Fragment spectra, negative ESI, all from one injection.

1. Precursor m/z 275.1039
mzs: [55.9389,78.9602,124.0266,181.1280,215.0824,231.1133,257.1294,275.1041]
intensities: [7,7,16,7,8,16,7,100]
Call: Tentative composition C14H15N2O4-. A better scan would help confirm this. Retention 0.9 min. Collision energy 57.
Peaks:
215.0824 C12H11N2O2- (loss of C2H4O2)
231.1133 C13H15N2O2- (loss of CO2)
275.1041 C14H15N2O4- (precursor)

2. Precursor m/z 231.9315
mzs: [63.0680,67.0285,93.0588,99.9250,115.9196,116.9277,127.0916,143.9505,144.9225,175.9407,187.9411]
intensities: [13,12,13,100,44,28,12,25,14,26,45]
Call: Likely inorganic or metal-containing ion. Retention 0.9 min. Collision energy 57.

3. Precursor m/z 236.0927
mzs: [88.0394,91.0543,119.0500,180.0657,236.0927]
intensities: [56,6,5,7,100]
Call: Ion C12H14NO4-, likely [M-H]- of C12H15NO4; structure open. Retention 0.9 min. Collision energy 57.
Peaks:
88.0394 C3H6NO2- (loss of C9H8O2)
91.0543 C7H7- (loss of C5H7NO4)
119.0500 C8H7O- (loss of C4H7NO3)
180.0657 C9H10NO3- (loss of C3H4O)
236.0927 C12H14NO4- (precursor)

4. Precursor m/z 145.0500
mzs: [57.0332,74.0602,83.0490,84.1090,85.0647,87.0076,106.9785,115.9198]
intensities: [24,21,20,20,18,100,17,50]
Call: Tentative composition C6H9O4-. Retention 0.8 min. Collision energy 57.
Peaks:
57.0332 C3H5O- (loss of C3H4O3)
83.0490 C5H7O- (loss of CH2O3)
87.0076 C3H3O3- (loss of C3H6O)

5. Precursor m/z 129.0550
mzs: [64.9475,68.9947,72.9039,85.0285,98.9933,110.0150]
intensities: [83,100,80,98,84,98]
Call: Tentative composition C6H9O3-. A better scan would help confirm this. Much of the strong signal is not assigned to this ion. Retention 0.8 min. Collision energy 57.

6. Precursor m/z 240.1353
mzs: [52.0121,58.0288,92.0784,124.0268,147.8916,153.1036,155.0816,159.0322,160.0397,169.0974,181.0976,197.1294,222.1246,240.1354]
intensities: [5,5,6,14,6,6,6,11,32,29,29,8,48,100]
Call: Tentatively CC(C)CC1NC(=O)C(CCC(N)=O)NC1=O or a related isomer (C11H19N3O3, [M-H]-). Class: Carboxylic acids and derivatives. Retention 0.9 min. Collision energy 57.
Candidates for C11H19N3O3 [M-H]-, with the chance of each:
CC(C)CC1NC(=O)C(CCC(N)=O)NC1=O 0.57
3-(5-butan-2-yl-3,6-dioxopiperazin-2-yl)propanamide, CCC(C)C1NC(=O)C(CCC(N)=O)NC1=O (in silico) 0.04
none of these 0.39
Peaks:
58.0288 C2H4NO- (loss of C9H14N2O2)
153.1036 C8H13N2O- (loss of C3H5NO2)
155.0816 C7H11N2O2- (loss of C4H7NO)
169.0974 C8H13N2O2- (loss of C3H5NO)
181.0976 C9H13N2O2- (loss of C2H5NO)
197.1294 C10H17N2O2- (loss of HNCO)
222.1246 C11H16N3O2- (loss of H2O)
240.1354 C11H18N3O3- (precursor)

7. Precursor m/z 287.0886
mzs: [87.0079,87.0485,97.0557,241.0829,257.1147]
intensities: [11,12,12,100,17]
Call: Tentative composition C9H20O8P-. Retention 0.8 min. Collision energy 57.
Peaks:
87.0079 C3H3O3-
241.0829 C8H18O6P- (loss of CH2O2)

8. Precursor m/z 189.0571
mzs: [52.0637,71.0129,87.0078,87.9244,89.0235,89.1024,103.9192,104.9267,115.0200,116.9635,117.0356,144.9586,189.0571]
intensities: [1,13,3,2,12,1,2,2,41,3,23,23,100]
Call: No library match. No confident formula. Small ions: 89.0235 C3H5O3-, 87.0078 C3H3O3-, 71.0129 C3H3O2-. Commonly read as 89.0235 (lactate), though other structures fit. Retention 0.9 min. Collision energy 57.

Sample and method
Acquired on: Thermo Q Exactive HF hybrid Orbitrap
Preparation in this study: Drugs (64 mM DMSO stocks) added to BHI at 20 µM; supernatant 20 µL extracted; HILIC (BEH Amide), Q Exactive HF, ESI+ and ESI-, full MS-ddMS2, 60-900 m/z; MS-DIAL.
Run type: pooled QC
Sample metadata: sample source: bacterial growth media; chromatography: HILIC; ACQUITY UPLC BEH Amide (150 x 2.1mm,1.7um); factor: Pool; material: Media
Dataset: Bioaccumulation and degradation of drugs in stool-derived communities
